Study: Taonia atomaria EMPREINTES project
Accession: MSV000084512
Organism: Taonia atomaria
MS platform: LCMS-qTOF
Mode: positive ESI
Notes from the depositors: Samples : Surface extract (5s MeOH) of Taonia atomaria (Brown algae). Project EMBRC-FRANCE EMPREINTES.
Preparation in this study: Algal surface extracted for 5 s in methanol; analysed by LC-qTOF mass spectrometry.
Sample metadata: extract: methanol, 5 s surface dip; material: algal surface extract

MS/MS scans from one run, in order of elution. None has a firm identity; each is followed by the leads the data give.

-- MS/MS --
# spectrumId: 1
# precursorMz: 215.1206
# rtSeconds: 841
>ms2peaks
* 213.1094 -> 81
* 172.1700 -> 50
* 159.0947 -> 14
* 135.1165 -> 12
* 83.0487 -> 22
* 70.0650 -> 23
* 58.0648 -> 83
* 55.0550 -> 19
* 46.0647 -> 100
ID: By mass alone: 135.1165 C10H15+, 70.0650 C4H8N+, 58.0648 C3H8N+, 55.0550 C4H7+, 46.0647 C2H8N+. Often a marker: 70.0650 (proline immonium); isomers are possible.

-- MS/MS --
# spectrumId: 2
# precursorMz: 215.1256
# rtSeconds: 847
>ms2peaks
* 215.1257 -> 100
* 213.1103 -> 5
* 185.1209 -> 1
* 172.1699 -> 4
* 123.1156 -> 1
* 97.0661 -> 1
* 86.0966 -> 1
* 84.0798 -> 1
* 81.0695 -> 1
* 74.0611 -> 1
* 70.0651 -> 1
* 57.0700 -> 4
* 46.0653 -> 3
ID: By mass alone: 86.0966 C5H12N+, 84.0798 C5H10N+, 70.0651 C4H8N+, 57.0700 C4H9+, 46.0653 C2H8N+. Often a marker: 86.0966 (leucine or isoleucine immonium), 70.0651 (proline immonium); isomers are possible.

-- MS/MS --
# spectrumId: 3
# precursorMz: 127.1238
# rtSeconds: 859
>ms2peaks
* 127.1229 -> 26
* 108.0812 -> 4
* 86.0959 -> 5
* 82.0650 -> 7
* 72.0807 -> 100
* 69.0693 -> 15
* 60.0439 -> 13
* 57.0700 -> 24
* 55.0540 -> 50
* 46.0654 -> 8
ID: Peaks explained: 72.0807 C4H10N+, 57.0700 C4H9+, 55.0540 C4H7+. Likely formula C7H14N2 ([M+H]+, ion C7H15N2+).

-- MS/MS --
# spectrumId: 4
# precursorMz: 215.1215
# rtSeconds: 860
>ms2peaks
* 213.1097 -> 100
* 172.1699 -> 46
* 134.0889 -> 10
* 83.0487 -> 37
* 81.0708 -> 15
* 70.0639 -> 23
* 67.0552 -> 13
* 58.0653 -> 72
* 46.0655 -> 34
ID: By mass alone: 81.0708 C6H9+, 70.0639 C4H8N+, 67.0552 C5H7+, 58.0653 C3H8N+, 46.0655 C2H8N+. Often a marker: 70.0639 (proline immonium); isomers are possible.

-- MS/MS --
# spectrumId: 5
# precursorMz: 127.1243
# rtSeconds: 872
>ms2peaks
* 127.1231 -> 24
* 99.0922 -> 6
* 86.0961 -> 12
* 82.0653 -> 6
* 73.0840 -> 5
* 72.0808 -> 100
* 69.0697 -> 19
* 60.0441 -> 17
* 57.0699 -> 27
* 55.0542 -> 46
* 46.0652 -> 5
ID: Fragments: 72.0808 C4H10N+, 55.0542 C4H7+. Likely formula C7H14N2 ([M+H]+, ion C7H15N2+).

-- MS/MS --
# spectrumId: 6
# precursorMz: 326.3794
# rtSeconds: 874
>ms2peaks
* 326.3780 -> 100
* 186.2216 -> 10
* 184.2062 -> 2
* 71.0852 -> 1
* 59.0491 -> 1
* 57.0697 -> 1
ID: By mass alone: 59.0491 C3H7O+, 57.0697 C4H9+.

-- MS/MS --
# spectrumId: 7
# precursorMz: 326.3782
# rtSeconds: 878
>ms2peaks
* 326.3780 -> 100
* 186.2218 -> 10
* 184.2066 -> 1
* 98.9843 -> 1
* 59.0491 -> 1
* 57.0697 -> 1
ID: Assigned ions: 186.2218 C12H28N+, 184.2066 C12H26N+, 57.0697 C4H9+. Tentatively Didecyl-dimethylammonium, CCCCCCCCCC[N+](C)(C)CCCCCCCCCC or a related isomer (C22H48N, [M]+). Class: Organonitrogen compounds.
Chance of each structure for C22H48N [M]+: Didecyl-dimethylammonium, CCCCCCCCCC[N+](C)(C)CCCCCCCCCC, p=60%; decyl-dimethyl-(8-methylnonyl)azanium, CCCCCCCCCC[N+](C)(C)CCCCCCCC(C)C, p=7%; not listed, p=33%

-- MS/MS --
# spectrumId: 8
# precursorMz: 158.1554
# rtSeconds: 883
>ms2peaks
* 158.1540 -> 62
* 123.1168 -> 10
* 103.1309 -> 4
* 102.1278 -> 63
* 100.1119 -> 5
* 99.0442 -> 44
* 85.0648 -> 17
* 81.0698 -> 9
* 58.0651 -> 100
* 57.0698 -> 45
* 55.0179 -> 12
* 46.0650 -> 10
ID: By mass alone: 102.1278 C6H16N+, 58.0651 C3H8N+, 57.0698 C4H9+, 46.0650 C2H8N+.

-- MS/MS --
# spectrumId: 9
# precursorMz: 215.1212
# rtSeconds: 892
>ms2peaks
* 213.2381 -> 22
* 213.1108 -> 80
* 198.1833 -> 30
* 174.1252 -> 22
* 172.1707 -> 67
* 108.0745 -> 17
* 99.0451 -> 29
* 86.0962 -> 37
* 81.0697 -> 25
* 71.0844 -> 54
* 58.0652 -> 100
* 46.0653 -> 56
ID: By mass alone: 86.0962 C5H12N+, 81.0697 C6H9+, 71.0844 C5H11+, 58.0652 C3H8N+, 46.0653 C2H8N+. Often a marker: 86.0962 (leucine or isoleucine immonium); isomers are possible.

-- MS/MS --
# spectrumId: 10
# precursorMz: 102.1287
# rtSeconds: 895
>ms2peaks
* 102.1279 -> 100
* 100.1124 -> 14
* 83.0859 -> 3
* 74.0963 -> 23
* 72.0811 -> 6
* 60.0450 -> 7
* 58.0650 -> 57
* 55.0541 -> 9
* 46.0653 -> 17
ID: Fragment formulas: 74.0963 C4H12N+, 58.0650 C3H8N+, 55.0541 C4H7+, 46.0653 C2H8N+. Likely formula C6H15N ([M+H]+, ion C6H16N+). Class: Organonitrogen compounds.
Chance of each structure for C6H15N [M+H]+: Triethylamine, CCN(CC)CC, p=21%; hexylamine, CCCCCCN, p=21%; not listed, p=58%

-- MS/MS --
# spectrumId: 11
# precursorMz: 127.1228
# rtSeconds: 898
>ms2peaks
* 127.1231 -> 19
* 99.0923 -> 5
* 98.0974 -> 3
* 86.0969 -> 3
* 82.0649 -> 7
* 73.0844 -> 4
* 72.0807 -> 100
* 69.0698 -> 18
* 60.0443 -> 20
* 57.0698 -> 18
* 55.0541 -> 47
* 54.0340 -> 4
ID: Peaks explained: 99.0923 C5H11N2+, 82.0649 C5H8N+, 72.0807 C4H10N+, 69.0698 C5H9+, 57.0698 C4H9+, 55.0541 C4H7+. Likely formula C7H14N2 ([M+H]+, ion C7H15N2+).

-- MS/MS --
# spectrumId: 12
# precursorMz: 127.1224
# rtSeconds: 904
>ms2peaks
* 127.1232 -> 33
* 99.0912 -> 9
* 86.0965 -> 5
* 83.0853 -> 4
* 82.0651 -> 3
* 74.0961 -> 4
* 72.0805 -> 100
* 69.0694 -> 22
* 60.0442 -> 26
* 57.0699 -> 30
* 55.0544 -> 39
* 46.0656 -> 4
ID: Peaks explained: 72.0805 C4H10N+, 55.0544 C4H7+. Likely formula C7H14N2 ([M+H]+, ion C7H15N2+).

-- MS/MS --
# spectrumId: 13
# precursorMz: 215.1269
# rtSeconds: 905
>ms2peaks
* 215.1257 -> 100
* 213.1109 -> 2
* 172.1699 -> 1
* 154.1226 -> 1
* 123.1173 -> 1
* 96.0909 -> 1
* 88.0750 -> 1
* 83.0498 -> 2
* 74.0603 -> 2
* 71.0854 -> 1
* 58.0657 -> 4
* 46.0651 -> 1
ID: By mass alone: 123.1173 C9H15+, 83.0498 C5H7O+, 71.0854 C5H11+, 58.0657 C3H8N+, 46.0651 C2H8N+.

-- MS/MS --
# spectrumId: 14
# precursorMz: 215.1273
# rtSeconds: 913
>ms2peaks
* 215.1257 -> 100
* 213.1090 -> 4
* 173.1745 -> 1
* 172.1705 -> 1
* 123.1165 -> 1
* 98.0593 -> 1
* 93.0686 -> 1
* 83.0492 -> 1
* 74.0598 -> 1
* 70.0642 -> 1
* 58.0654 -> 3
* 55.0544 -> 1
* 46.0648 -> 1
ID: By mass alone: 123.1165 C9H15+, 70.0642 C4H8N+, 58.0654 C3H8N+, 55.0544 C4H7+, 46.0648 C2H8N+. Often a marker: 70.0642 (proline immonium); isomers are possible.

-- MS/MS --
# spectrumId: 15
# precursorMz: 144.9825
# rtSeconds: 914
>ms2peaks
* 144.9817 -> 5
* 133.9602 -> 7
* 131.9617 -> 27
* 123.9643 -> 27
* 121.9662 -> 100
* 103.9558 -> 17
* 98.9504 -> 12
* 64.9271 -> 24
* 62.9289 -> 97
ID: Reads as inorganic or metal-containing ion.

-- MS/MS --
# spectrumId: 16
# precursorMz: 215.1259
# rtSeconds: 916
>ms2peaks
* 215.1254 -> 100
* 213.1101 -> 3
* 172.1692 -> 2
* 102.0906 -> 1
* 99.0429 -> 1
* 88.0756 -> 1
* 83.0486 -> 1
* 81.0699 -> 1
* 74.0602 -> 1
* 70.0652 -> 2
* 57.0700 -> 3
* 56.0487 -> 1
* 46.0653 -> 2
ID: By mass alone: 81.0699 C6H9+, 70.0652 C4H8N+, 57.0700 C4H9+, 56.0487 C3H6N+, 46.0653 C2H8N+. Often a marker: 70.0652 (proline immonium); isomers are possible.

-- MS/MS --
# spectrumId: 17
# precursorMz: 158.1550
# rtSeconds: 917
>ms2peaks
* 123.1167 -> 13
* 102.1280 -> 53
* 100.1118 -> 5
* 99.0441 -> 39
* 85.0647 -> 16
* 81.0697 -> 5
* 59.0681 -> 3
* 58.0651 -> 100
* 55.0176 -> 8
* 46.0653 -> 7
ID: By mass alone: 102.1280 C6H16N+, 58.0651 C3H8N+, 46.0653 C2H8N+.

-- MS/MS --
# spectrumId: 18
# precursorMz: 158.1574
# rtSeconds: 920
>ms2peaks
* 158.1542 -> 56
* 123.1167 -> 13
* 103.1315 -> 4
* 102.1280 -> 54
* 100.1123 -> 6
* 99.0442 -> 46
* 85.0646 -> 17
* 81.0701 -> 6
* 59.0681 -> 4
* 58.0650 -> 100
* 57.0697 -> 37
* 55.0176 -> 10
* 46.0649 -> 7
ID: Not annotated.

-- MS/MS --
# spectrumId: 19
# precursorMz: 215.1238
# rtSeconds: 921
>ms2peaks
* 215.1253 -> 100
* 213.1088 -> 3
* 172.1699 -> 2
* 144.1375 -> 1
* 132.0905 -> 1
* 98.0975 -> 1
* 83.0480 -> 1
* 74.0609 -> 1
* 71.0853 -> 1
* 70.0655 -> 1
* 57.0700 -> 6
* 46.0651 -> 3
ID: By mass alone: 98.0975 C6H12N+, 74.0609 C3H8NO+, 71.0853 C5H11+, 57.0700 C4H9+, 46.0651 C2H8N+.

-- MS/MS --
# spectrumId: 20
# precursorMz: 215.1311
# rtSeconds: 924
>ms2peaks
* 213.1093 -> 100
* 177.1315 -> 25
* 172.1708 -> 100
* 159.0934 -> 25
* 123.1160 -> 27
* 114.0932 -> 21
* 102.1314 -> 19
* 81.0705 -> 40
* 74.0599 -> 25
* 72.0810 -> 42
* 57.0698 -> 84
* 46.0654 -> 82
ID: By mass alone: 81.0705 C6H9+, 72.0810 C4H10N+, 57.0698 C4H9+, 46.0654 C2H8N+.

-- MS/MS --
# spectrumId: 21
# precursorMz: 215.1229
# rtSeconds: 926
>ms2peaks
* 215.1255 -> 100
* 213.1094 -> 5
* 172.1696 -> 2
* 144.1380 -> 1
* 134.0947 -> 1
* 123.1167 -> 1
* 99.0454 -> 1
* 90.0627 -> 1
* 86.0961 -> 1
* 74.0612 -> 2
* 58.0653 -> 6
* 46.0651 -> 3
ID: By mass alone: 123.1167 C9H15+, 86.0961 C5H12N+, 74.0612 C3H8NO+, 58.0653 C3H8N+, 46.0651 C2H8N+.

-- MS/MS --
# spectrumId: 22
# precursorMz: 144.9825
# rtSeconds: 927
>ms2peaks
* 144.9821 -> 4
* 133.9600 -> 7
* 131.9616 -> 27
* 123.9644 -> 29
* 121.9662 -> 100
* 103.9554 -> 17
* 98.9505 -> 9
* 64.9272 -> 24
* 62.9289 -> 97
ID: Reads as inorganic or metal-containing ion.
